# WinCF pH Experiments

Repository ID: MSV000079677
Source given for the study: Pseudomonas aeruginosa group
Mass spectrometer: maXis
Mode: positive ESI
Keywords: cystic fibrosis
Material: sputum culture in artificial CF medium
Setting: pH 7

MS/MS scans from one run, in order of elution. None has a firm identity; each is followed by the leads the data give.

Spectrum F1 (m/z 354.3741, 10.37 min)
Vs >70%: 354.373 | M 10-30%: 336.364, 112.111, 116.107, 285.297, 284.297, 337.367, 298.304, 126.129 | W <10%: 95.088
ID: Mass differences fit H2O to 336.364. By mass alone: 112.111 C7H14N+. Tentative formulas, best first: C23H48NO+, score 0.42. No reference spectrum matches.

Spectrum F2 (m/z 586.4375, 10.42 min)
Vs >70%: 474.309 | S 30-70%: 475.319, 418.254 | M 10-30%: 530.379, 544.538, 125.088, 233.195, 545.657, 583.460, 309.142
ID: Ion formula probably C38H56N3O2+. Much of the strong signal is not assigned to this ion.

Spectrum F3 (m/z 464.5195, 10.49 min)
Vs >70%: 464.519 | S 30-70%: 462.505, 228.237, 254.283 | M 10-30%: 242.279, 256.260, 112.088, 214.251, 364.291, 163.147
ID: Ion formula probably C32H66N+. Much of the strong signal is not assigned to this ion.
